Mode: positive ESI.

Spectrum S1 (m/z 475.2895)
Tall (> 40 %)	123.0081; 141.0173 [C6H5O4+]; 159.0285 [C6H7O5+]; 169.0131 [C7H5O5+]; 187.0235 [C7H7O6+]; 215.0188 [C8H7O7+]; 271.0810
Medium (10–40 %)	197.0072 [C8H5O6+]; 197.0800 [C10H13O4+]; 216.0199; 225.0770; 243.0822; 272.0836; 299.1463; 327.1451; 401.2176 [C20H33O8+ (loss of C4H10O)]
Short (≤ 10 %)	85.1005 [C6H13+]; 151.0027; 170.0191; 188.0264; 205.0340 [C7H9O7+]; 233.0276 [C8H9O8+]; 244.0913; 259.2088; 273.0853; 345.1553 [C16H25O8+]; 473.2788; 473.3168
Result: Likely formula C24H42O9 ([M+H]+, ion C24H43O9+). RT = 411 s.
Chance of each structure for C24H42O9 [M+H]+: 0.15 CCCCOC(=O)CC(C(=O)OCCCC)C(C(=O)OCCCC)C(O)C(=O)OCCCC (in silico) | 0.85 none of these

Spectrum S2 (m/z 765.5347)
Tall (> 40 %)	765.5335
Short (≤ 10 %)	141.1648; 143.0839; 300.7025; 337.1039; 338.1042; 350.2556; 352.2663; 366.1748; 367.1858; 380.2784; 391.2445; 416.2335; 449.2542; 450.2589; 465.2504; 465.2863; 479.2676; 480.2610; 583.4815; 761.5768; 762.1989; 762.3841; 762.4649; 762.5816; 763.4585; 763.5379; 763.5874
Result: Ion formula probably C38H78NaO13+. This ion alone may not settle the call. RT = 415 s

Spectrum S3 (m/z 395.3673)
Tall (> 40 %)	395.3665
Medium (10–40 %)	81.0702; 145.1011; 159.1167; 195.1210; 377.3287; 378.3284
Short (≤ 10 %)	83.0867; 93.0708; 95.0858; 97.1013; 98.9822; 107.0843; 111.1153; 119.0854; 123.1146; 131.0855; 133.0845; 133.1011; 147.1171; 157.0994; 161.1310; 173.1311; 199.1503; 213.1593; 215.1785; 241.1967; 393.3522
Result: Ion formula probably C29H47+. This scan alone may not settle the call. RT = 416 s

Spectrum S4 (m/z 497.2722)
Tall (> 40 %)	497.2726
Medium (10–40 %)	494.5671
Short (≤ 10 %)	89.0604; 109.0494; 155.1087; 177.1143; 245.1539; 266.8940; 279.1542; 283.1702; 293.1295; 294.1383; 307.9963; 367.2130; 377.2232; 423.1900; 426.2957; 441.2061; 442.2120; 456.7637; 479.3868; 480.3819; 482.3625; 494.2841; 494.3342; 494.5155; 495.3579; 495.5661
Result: Fragments with one fitting formula: 89.0604 C4H9O2+. RT = 412 s

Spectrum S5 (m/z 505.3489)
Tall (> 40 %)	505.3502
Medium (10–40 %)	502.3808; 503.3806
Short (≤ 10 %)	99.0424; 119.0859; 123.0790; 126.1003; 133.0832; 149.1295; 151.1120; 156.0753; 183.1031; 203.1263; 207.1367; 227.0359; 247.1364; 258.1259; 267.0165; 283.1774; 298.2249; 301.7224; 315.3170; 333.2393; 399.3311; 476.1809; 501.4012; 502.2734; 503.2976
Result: Ion formula probably C30H49O6+. This scan alone may not settle the call. RT = 429 s

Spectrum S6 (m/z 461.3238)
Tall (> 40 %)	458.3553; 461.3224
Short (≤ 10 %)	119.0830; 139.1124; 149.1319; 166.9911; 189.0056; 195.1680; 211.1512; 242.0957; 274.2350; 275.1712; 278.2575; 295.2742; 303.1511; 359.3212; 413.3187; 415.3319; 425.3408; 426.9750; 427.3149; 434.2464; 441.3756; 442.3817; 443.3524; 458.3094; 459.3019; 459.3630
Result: Ion formula probably C28H45O5+. This scan alone may not settle the call. RT = 430 s

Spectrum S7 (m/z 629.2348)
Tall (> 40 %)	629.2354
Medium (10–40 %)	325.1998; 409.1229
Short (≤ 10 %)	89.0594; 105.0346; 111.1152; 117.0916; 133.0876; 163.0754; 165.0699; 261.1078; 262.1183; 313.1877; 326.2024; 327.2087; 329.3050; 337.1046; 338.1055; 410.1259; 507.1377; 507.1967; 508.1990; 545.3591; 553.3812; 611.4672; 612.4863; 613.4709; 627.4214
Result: Fragments with one fitting formula: 117.0916 C6H13O2+, 89.0594 C4H9O2+. RT = 413 s

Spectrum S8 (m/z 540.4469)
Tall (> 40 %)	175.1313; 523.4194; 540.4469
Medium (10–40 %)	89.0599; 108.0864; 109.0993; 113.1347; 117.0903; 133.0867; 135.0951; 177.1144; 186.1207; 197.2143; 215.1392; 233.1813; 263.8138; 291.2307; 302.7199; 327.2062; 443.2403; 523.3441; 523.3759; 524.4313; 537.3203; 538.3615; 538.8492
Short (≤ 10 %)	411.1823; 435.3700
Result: Ion formula probably C28H62NO8+. RT = 421 s

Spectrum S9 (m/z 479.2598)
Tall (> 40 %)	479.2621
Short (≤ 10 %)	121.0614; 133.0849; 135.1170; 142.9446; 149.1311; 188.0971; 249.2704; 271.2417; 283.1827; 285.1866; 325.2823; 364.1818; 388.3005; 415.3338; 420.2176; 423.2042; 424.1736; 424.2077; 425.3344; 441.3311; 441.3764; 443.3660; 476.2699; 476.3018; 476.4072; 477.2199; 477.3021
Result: Tentatively diflucortolone pivalate, CC1CC2C3CC(F)C4=CC(=O)C=CC4(C)C3(F)C(O)CC2(C)C1C(=O)COC(=O)C(C)(C)C or a related isomer (C27H36F2O5, [M+H]+). RT = 426 s

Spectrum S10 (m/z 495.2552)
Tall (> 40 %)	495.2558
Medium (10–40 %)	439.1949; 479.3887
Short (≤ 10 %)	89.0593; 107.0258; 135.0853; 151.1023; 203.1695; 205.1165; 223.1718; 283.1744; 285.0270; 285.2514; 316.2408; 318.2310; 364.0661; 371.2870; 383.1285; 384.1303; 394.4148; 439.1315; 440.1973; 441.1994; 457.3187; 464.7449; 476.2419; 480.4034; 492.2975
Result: Fragments with one fitting formula: 89.0593 C4H9O2+. RT = 425 s

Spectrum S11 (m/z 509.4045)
Tall (> 40 %)	89.0596; 133.0862; 177.1120; 327.2010 [C14H31O8+]; 509.4053 [precursor]
Medium (10–40 %)	85.1008 [C6H13+]; 99.1167 [C7H15+]; 183.2106 [C13H27+]; 221.1378; 227.2376 [C15H31O+]; 271.2654; 283.1772; 315.2898 [C19H39O3+]
Short (≤ 10 %)	83.0847 [C6H11+]; 87.0429; 107.0700 [C4H11O3+]; 111.1165; 113.1335; 117.0940; 127.1470 [C9H19+]; 149.0588 [C9H9O2+]; 184.2114; 239.1485 [C10H23O6+]; 272.2703; 316.2993; 328.2048; 329.2072; 465.3838
Result: Likely formula C27H56O8 ([M+H]+, ion C27H57O8+). RT = 406 s.
Chance of each structure for C27H56O8 [M+H]+: 0.27 CCCCCCCCCCCCCOCCOCCOCCOCCOCCOCCOCCO | 0.11 CC(C)CCCCCCCCCCOCCOCCOCCOCCOCCOCCOCCO | 0.62 none of these

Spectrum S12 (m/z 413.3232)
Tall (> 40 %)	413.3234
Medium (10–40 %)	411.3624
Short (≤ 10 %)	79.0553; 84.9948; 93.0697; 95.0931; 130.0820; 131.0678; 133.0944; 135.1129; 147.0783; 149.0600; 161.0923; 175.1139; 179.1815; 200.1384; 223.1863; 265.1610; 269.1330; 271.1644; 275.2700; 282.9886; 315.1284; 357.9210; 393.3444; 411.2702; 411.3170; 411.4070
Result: Ion formula probably C22H46NaO5+. This ion alone may not settle the call. RT = 423 s

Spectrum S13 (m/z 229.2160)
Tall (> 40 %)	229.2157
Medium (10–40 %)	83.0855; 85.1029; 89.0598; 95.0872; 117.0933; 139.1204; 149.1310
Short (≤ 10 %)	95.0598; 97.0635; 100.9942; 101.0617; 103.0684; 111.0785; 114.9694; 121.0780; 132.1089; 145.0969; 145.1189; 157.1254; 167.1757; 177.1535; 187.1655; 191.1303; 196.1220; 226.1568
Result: Likely formula C14H28O2 ([M+H]+, ion C14H29O2+). RT = 413 s

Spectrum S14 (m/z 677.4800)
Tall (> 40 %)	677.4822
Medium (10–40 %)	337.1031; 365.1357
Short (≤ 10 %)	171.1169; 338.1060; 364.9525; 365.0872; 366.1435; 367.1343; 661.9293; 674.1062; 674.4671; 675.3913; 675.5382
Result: Ion formula probably C34H70NaO11+. This ion alone may not settle the call. RT = 416 s

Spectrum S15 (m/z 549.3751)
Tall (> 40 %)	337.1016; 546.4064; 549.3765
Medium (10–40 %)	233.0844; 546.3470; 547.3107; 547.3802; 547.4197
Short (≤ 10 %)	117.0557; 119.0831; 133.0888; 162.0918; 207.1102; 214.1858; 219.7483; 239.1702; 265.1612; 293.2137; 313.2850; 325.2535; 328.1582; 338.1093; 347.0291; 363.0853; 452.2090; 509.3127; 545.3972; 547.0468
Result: Ion formula probably C32H53O7+. This scan alone may not settle the call. Much of the strong signal is not assigned to this ion. RT = 425 s

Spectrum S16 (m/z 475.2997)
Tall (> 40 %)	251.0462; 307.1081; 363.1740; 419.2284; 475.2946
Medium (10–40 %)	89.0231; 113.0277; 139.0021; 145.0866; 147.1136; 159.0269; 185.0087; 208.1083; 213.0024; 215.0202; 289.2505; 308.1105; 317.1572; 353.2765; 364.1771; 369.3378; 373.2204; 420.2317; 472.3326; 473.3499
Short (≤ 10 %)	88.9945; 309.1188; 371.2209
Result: Ion formula probably C28H44O4P+. This scan alone may not settle the call. RT = 431 s

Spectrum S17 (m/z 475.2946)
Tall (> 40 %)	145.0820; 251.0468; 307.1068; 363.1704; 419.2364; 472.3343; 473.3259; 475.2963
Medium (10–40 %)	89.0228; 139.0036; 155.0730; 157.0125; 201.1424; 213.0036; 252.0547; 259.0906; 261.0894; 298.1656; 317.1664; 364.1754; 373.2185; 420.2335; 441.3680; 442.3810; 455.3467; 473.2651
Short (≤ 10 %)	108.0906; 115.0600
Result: Ion formula probably C28H44O4P+. This scan alone may not settle the call. RT = 432 s

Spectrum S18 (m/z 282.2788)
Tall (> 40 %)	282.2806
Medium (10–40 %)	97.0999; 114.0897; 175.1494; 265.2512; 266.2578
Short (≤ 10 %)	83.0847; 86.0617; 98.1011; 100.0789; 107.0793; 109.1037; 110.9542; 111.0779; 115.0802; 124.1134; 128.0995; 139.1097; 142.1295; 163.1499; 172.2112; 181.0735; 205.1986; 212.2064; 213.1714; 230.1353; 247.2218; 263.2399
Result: Ion formula probably C18H36NO+. RT = 428 s

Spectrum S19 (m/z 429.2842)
Tall (> 40 %)	179.0704 [C10H11O3+]; 225.0755 [C11H13O5+]
Medium (10–40 %)	125.0956 [C8H13O+]; 151.0751 [C9H11O2+]; 197.0783; 243.0839; 281.1374; 299.1508; 355.2096 [C19H31O6+ (loss of C4H10O)]; 427.3086
Short (≤ 10 %)	109.0975; 125.0574; 152.0801; 155.0872; 195.0276; 207.0646 [C11H11O4+]; 215.0925; 225.1639 [C17H21+]; 226.0786; 235.1313; 253.1426 [C14H21O4+]; 282.1283; 285.1635; 299.1221; 300.1535; 327.9914; 353.1952; 356.2133
Result: Likely formula C23H40O7 ([M+H]+, ion C23H41O7+). This scan alone may not settle the call. RT = 419 s

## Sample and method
Organism: Homo sapiens
Instrument: maXis
Material: feces
Study: Danone fermentation study
Tags: fecal, fermentation, fermented foods
